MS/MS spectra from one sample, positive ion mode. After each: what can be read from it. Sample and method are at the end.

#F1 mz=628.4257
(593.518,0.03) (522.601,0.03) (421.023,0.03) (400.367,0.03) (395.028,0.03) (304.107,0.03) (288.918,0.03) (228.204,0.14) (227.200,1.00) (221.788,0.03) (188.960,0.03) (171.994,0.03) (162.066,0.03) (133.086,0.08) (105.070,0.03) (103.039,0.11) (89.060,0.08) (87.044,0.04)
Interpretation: Low-mass fragments fit 133.086 C6H13O3+, 103.039 C4H7O3+, 89.060 C4H9O2+. No confident formula. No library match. RT = 5.7 min

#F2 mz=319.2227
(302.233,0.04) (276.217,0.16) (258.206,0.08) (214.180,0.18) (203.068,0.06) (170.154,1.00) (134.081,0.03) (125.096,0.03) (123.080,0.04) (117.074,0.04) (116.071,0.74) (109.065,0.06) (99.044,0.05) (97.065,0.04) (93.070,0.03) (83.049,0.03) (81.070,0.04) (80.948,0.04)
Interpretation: Best ion formula, uncertain: C15H31N2O5+. RT = 3.6 min.
Assigned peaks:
m/z 276.217 C14H30NO4+ (HNCO lost)
m/z 258.206 C14H28NO3+ (CH3NO2 lost)
m/z 214.180 C12H24NO2+
m/z 170.154 C10H20NO+
m/z 123.080 C8H11O+
m/z 116.071 C5H10NO2+
m/z 109.065 C7H9O+
m/z 99.044 C5H7O2+
m/z 81.070 C6H9+

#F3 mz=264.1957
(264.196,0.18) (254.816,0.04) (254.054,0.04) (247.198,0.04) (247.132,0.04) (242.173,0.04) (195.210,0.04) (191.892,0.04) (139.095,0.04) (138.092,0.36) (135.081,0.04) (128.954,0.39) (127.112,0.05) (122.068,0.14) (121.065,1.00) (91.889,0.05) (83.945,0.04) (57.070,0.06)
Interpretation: Best ion formula, uncertain: C16H26NO2+. Another ion of the same compound would help confirm this. RT = 4.4 min.
Assigned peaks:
m/z 264.196 precursor
m/z 138.092 C8H12NO+
m/z 135.081 C9H11O+
m/z 127.112 C8H15O+
m/z 121.065 C8H9O+
m/z 57.070 C4H9+

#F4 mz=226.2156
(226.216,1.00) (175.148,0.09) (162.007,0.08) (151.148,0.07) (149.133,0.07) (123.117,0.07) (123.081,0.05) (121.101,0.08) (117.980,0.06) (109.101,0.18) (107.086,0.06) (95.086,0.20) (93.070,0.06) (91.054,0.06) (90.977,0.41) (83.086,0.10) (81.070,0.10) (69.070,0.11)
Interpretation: Best ion formula, uncertain: C14H28NO+. This spectrum alone may not be enough to confirm it. RT = 4.9 min.
Assigned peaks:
m/z 226.216 precursor
m/z 151.148 C11H19+ (C3H9NO lost)
m/z 149.133 C11H17+ (C3H11NO lost)
m/z 123.117 C9H15+
m/z 123.081 C8H11O+
m/z 121.101 C9H13+
m/z 109.101 C8H13+
m/z 107.086 C8H11+
m/z 95.086 C7H11+
m/z 93.070 C7H9+
m/z 91.054 C7H7+
m/z 83.086 C6H11+
m/z 81.070 C6H9+
m/z 69.070 C5H9+

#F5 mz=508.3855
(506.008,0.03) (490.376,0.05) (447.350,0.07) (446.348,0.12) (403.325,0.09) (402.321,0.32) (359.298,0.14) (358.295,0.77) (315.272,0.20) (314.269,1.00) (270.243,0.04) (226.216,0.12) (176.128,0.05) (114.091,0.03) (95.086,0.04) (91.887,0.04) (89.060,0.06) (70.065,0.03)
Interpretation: Formula candidates: C26H54NO8+ 0.67. Top candidate: [M+H]+ of C26H53NO8. Assuming C26H54NO8+: fragments: 490.376 C26H52NO7+, 446.348 C24H48NO6+, 402.321 C22H44NO5+, 358.295 C20H40NO4+, 314.269 C18H36NO3+, 226.216 C14H28NO+, 176.128 C8H18NO3+, 89.060 C4H9O2+. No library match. RT = 4.8 min

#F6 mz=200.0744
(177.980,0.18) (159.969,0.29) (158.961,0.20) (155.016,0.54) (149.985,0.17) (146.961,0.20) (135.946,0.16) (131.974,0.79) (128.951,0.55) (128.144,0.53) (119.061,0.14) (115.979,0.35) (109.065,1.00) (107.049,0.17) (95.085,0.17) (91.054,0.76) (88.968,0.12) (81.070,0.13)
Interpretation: Best ion formula, uncertain: C9H14NO2S+. Some main peaks are unassigned, so the spectrum may be mixed. RT = 3.7 min

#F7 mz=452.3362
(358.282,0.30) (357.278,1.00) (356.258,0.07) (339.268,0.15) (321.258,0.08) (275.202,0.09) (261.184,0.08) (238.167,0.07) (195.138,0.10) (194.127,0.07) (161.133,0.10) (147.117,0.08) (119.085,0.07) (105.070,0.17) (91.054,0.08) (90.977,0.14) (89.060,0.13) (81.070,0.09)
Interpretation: Best ion formula, uncertain: C26H46NO5+. RT = 5.7 min.
Assigned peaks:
m/z 357.278 C24H37O2+ (C2H9NO3 lost)
m/z 356.258 C23H34NO2+ (C3H12O3 lost)
m/z 339.268 C24H35O+
m/z 321.258 C24H33+
m/z 275.202 C18H27O2+
m/z 195.138 C12H19O2+
m/z 161.133 C12H17+
m/z 147.117 C11H15+
m/z 119.085 C9H11+
m/z 105.070 C8H9+
m/z 91.054 C7H7+
m/z 81.070 C6H9+
Candidates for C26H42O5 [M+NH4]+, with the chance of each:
CC(=O)OC1CC2CC(O)CCC2(C)C2CCC3(C)C(C(C)CCC(=O)O)CCC3C12 24%
CC(=O)OC1CCC2(C)C(CCC3C2CC(O)C2(C)C(C(C)CCC(=O)O)CCC32)C1 13%
CC(=O)OC1CCC2(C)C(C1)CC(O)C1C2CCC2(C)C(C(C)CCC(=O)O)CCC12 11%
COC(=O)CCCC1CCC2C3C(OC(C)=O)CC4CC(O)CCC4(C)C3CCC12C 3%
something else 49%

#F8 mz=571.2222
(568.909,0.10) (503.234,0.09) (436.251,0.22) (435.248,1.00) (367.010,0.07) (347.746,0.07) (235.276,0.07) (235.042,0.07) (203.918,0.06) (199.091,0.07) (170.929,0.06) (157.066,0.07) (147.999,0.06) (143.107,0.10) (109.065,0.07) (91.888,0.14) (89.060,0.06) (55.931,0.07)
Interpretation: Low-mass fragments fit 143.107 C8H15O2+, 109.065 C7H9O+, 89.060 C4H9O2+. No confident formula. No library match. RT = 4.7 min

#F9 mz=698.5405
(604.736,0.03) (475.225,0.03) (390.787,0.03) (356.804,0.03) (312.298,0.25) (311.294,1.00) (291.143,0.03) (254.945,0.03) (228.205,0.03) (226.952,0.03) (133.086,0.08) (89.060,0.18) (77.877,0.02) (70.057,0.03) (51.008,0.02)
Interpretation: Likely CCCCCCCCCCCCCCCCCC(=O)OCCOCCOCCOCCOCCOCCOCCOCCOCCO or a close isomer (C36H72O11, [M+NH4]+). Likely class: Fatty Acyls. RT = 7.4 min.
Assigned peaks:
m/z 311.294 C20H39O2+
m/z 133.086 C6H13O3+
m/z 89.060 C4H9O2+
Candidates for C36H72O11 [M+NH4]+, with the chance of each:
CCCCCCCCCCCCCCCCCC(=O)OCCOCCOCCOCCOCCOCCOCCOCCOCCO 73%
something else 27%

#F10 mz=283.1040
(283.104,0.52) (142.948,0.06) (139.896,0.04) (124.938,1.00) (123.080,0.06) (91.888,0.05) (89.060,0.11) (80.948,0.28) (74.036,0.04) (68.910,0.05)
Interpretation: Low-mass fragments fit 123.080 C8H11O+, 89.060 C4H9O2+. No confident formula. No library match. RT = 4.2 min

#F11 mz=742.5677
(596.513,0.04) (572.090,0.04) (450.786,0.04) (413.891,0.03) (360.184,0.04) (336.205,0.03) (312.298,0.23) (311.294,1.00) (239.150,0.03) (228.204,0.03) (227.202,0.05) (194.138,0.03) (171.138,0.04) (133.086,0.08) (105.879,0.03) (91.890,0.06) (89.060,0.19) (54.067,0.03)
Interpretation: Low-mass fragments fit 133.086 C6H13O3+, 89.060 C4H9O2+. No confident formula. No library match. RT = 7.3 min

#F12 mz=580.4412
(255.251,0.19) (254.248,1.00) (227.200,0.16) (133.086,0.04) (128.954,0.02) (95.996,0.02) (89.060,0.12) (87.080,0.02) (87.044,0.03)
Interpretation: Formula candidates: C30H62NO9+ 0.62. Assuming C30H62NO9+: fragment formulas: 254.248 C16H32NO+, 227.200 C14H27O2+, 89.060 C4H9O2+. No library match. RT = 5.5 min

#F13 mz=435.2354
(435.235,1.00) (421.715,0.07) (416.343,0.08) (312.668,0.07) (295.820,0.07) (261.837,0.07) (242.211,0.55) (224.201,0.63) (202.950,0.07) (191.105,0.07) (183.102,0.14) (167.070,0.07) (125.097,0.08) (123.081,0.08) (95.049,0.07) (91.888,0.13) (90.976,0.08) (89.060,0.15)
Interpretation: Low-mass fragments fit 125.097 C8H13O+, 123.081 C8H11O+, 95.049 C6H7O+, 89.060 C4H9O2+. No confident formula. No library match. RT = 3.6 min

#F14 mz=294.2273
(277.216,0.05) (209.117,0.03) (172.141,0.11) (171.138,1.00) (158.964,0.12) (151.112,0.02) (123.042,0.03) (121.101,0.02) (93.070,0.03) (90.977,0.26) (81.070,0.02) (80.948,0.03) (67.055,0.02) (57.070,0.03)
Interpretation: Ion formula C14H32NO5+; adduct and structure open. Some main peaks are unassigned, so the spectrum may be mixed. RT = 4.4 min

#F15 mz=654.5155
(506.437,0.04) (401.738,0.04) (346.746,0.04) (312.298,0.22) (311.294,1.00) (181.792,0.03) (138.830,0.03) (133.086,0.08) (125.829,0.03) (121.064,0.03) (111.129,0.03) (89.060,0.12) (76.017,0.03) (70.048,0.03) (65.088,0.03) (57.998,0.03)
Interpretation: Low-mass fragments fit 133.086 C6H13O3+, 89.060 C4H9O2+. Formula candidates: C34H72NO10+ 0.13. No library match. RT = 7.4 min

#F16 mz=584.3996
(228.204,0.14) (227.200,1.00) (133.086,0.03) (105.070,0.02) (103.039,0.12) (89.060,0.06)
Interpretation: [M+NH4]+ of C28H54O11; a weak lead is CCCCCCCCCCCC(=O)OCCOCCOCCOCCOCCOCCOCCOCC(=O)O or something close to it. Likely class: Carboxylic acids and derivatives. RT = 5.7 min.
Assigned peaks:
m/z 227.200 C14H27O2+
m/z 103.039 C4H7O3+
m/z 89.060 C4H9O2+
Candidates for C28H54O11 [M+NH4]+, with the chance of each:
CCCCCCCCCCCC(=O)OCCOCCOCCOCCOCCOCCOCCOCC(=O)O 52%
CCCCCCCCCCCC(=O)OCCOC(=O)COCCOCCOCCOCCOCCOCCO (in silico) 4%
something else 44%

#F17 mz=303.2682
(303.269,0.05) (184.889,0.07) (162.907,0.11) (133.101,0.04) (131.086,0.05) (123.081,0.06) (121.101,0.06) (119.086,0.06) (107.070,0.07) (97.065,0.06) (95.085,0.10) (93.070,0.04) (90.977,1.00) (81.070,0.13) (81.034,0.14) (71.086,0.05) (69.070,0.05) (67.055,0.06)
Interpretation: Ion formula C21H35O+; adduct and structure open. Some main peaks are unassigned, so the spectrum may be mixed. RT = 6.8 min

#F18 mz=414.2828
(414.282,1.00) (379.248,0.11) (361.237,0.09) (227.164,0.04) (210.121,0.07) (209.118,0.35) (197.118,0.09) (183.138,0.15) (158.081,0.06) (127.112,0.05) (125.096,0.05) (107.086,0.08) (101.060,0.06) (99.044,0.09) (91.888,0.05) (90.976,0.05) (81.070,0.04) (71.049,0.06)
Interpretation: Likely formula C20H41NO6 ([M+Na]+, ion C20H41NNaO6+). Another ion of the same compound would help confirm this. RT = 4.3 min.
Assigned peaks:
m/z 414.282 precursor
m/z 227.164 C13H23O3+
m/z 209.118 C12H17O3+
m/z 197.118 C11H17O3+
m/z 183.138 C11H19O2+
m/z 158.081 C7H12NO3+
m/z 127.112 C8H15O+
m/z 125.096 C8H13O+
m/z 107.086 C8H11+
m/z 101.060 C5H9O2+
m/z 99.044 C5H7O2+
m/z 81.070 C6H9+
m/z 71.049 C4H7O+

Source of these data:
Source: Homo sapiens
Instrument: Q Exactive
Clinical group: schizophrenia
Method: positive mode, Q Exactive
Material: stool
Study: Schizophrenia and aging study
Repository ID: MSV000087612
